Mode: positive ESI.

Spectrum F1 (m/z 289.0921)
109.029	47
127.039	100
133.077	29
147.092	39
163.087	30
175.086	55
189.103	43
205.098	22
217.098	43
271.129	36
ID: Ion formula probably C12H17O8+. Much of the strong signal is not assigned to this ion. Retention time: 0.3 min.

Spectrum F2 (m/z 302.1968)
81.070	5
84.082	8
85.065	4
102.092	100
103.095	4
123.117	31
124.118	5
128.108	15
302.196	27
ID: Tentatively CC1(C)CC(OC(=O)CCC(=O)O)CC(C)(C)N1CCO (C15H27NO5, [M+H]+). Confidence 0.66. Retention time: 0.8 min.
Peak formulas, by exact mass: 81.070 = C6H9+; 84.082 = C5H10N+; 102.092 = C5H12NO+; 123.117 = C9H15+ (C6H13NO5 lost); 128.108 = C7H14NO+ (C8H14O4 lost); 302.196 = C15H28NO5+ precursor
Candidates for C15H27NO5 [M+H]+, with the chance of each: CC1(C)CC(OC(=O)CCC(=O)O)CC(C)(C)N1CCO 0.66; CC1(C)CC(O)CC(C)(C)N1CCOC(=O)CCC(=O)O 0.05; CCON1C(C)(C)CC(OC(=O)CCC(=O)O)CC1(C)C 0.04; CC(O)N1C(C)(C)CC(OC(=O)CCC(=O)O)CC1(C)C 0.03; other 0.22

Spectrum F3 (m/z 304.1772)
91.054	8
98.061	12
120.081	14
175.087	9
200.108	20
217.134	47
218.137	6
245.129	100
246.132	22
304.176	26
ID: [M+H]+ of C15H21N5O2; probably N=C(N)NCCCC1NC(=O)C(Cc2ccccc2)NC1=O or a near isomer. Likely class: Carboxylic acids and derivatives. Confidence 0.79. Retention time: 0.9 min.
Peak formulas, by exact mass: 91.054 = C7H7+; 120.081 = C8H10N+ (C7H12N4O2 lost); 175.087 = C10H11N2O+ (C5H11N3O lost); 200.108 = C13H14NO+ (C2H8N4O lost); 217.134 = C13H17N2O+ (C2H5N3O lost); 245.129 = C14H17N2O2+ (CH5N3 lost); 304.176 = C15H22N5O2+ precursor
Candidates for C15H21N5O2 [M+H]+, with the chance of each: N=C(N)NCCCC1NC(=O)C(Cc2ccccc2)NC1=O 0.79; other 0.21

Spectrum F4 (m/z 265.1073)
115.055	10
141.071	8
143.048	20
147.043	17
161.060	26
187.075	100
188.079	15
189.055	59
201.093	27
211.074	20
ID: Ion formula probably C14H17O5+. The call may need more than this one scan. Confidence 0.59. Retention time: 3.5 min.
Peak formulas, by exact mass: 115.055 = C9H7+ (C5H10O5 lost); 141.071 = C11H9+ (C3H8O5 lost); 143.048 = C10H7O+ (C4H10O4 lost); 147.043 = C9H7O2+ (C5H10O3 lost); 161.060 = C10H9O2+ (C4H8O3 lost); 187.075 = C12H11O2+ (C2H6O3 lost); 189.055 = C11H9O3+ (C3H8O2 lost)
Candidates for C14H16O5 [M+H]+, with the chance of each: COc1cc(C(C)C2OC(=O)C=C2C)oc(=O)c1C 0.28; other 0.72

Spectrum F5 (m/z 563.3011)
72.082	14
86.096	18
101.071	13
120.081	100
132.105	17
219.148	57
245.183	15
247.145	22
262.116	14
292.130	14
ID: Ion formula probably C27H43N6O5S+. Confidence 0.62. Retention time: 4.5 min.
Peak formulas, by exact mass: 86.096 = C5H12N+; 101.071 = C4H9N2O+; 120.081 = C8H10N+; 219.148 = C11H17N5+•; 247.145 = C14H19N2O2+; 262.116 = C8H16N5O5+; 292.130 = C14H18N3O4+

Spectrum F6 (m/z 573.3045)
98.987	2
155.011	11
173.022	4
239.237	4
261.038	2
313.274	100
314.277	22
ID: Likely the lipid LPI 16:0 (C25H49O12P, [M+H]+). Confidence 0.90. Retention time: 6.7 min.
Peak formulas, by exact mass: 155.011 = C3H8O5P+; 313.274 = C19H37O3+

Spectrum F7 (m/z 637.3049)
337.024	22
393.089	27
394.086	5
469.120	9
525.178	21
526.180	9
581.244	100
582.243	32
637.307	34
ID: Ion formula probably C33H51O8P2+. Confidence 0.58. Retention time: 8.8 min.
Peak formulas, by exact mass: 337.024 = C11H15O8P2+; 469.120 = C21H27O8P2+ (C12H24 lost); 581.244 = C29H43O8P2+ (C4H8 lost); 637.307 = C33H51O8P2+ precursor
Candidates for C33H50O8P2 [M+H]+, with the chance of each: CC(C)(C)c1ccc(OP2(=O)OCC3(CO2)COP(=O)(Oc2ccc(C(C)(C)C)cc2C(C)(C)C)OC3)c(C(C)(C)C)c1 0.47; other 0.53

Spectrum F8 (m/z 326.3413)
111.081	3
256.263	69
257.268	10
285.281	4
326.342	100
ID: Ion C21H44NO+, likely [M+H]+ of C21H43NO; structure open. Confidence 0.99. Retention time: 9.5 min.
Peak formulas, by exact mass: 111.081 = C7H11O+; 256.263 = C16H34NO+ (C5H10 lost); 326.342 = C21H44NO+ precursor
Candidates for C21H43NO [M+H]+, with the chance of each: amylamine-C16:0, CCCCCCCCCCCCCCCC(=O)NCCCCC 0.16; N-(3-methylbutyl)hexadecanamide, CCCCCCCCCCCCCCCC(=O)NCCC(C)C 0.10; CCCCCCCCCCCCCCCC(=O)NCC(C)CC (in silico) 0.06; other 0.68

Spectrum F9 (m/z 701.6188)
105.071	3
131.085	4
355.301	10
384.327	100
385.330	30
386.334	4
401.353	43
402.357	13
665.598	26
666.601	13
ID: Ion formula probably C44H81N2O4+. Confidence 0.67. Retention time: 9.6 min.
Peak formulas, by exact mass: 131.085 = C10H11+; 355.301 = C25H39O+; 384.327 = C26H42NO+; 401.353 = C26H45N2O+; 665.598 = C44H77N2O2+ (2 H2O lost)
Candidates for C44H80N2O4 [M+H]+, with the chance of each: CCCCCCC(O)CCCCCCCCCCC(=O)NCc1cccc(CNC(=O)CCCCCCCCCCC(O)CCCCCC)c1 0.28; CCCCCCC(O)CCCCCCCCCCC(=O)NCc1ccc(CNC(=O)CCCCCCCCCCC(O)CCCCCC)cc1 0.17; CCCCCCCC(O)CCCCCCCCCC(=O)NCc1cccc(CNC(=O)CCCCCCCCCC(O)CCCCCCC)c1 0.03; other 0.52

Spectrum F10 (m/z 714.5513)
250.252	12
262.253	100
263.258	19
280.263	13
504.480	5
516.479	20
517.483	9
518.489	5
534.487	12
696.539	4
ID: Tentatively the lipid HexCer 34:2;O3 (C40H75NO9, [M+H]+). Confidence 0.53. Retention time: 9.9 min.
Peak formulas, by exact mass: 262.253 = C18H32N+; 280.263 = C18H34NO+; 504.480 = C33H62NO2+; 516.479 = C34H62NO2+ (C6H14O7 lost); 696.539 = C40H74NO8+ (H2O lost)

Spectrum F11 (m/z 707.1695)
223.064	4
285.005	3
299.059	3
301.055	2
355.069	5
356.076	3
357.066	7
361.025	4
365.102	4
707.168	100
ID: Reads as siloxane background ion. This scan alone may not settle the call. Confidence 0.93. Retention time: 10.0 min.

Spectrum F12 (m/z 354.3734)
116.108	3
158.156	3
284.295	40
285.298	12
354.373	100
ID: [M+H]+ of C23H47NO; probably amylamine-C18:0, CCCCCCCCCCCCCCCCCC(=O)NCCCCC or a near isomer. Confidence 0.82. Retention time: 10.1 min.
Peak formulas, by exact mass: 116.108 = C6H14NO+; 284.295 = C18H38NO+ (C5H10 lost); 354.373 = C23H48NO+ precursor
Candidates for C23H47NO [M+H]+, with the chance of each: amylamine-C18:0, CCCCCCCCCCCCCCCCCC(=O)NCCCCC 0.35; N-(3-methylbutyl)octadecanamide, CCCCCCCCCCCCCCCCCC(=O)NCCC(C)C 0.05; other 0.60

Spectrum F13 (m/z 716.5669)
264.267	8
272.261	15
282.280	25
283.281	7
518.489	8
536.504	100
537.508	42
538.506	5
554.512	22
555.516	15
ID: Losses from the precursor: C6H10O5 to 554.512, C6H12O6 to 536.504. Retention time: 10.1 min.

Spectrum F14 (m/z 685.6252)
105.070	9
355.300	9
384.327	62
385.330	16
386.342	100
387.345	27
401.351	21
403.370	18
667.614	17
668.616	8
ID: Ion formula probably C44H81N2O3+. Confidence 0.59. Retention time: 11.1 min.
Peak formulas, by exact mass: 105.070 = C8H9+; 355.300 = C25H39O+; 384.327 = C26H42NO+; 386.342 = C26H44NO+; 403.370 = C26H47N2O+; 667.614 = C44H79N2O2+ (H2O lost)
Candidates for C44H80N2O3 [M+H]+, with the chance of each: CCCCCCCCCCCCCCCCCC(=O)NCc1cccc(CNC(=O)CCCCCCCCCCC(O)CCCCCC)c1 0.26; other 0.74

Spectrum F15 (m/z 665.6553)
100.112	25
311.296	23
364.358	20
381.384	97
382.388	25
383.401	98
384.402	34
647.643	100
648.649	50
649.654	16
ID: Ion C42H85N2O3+, likely [M+H]+ of C42H84N2O3; structure open. Confidence 0.99. Retention time: 11.3 min.
Peak formulas, by exact mass: 100.112 = C6H14N+; 311.296 = C20H39O2+; 364.358 = C24H46NO+; 381.384 = C24H49N2O+; 383.401 = C24H51N2O+
Candidates for C42H84N2O3 [M+H]+, with the chance of each: CCCCCCCCCCCCCCCCCC(=O)NCCCCCCNC(=O)CCCCCCCCCCC(O)CCCCCC (in silico) 0.19; other 0.81

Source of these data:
Source given for the study: food metagenome
MS platform: maXis
Beverage category: plant
Extract: ethanol extraction
Material: chocolate almond milk, Silk
Method: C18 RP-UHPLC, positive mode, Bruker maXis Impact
Project: GFOP beverage
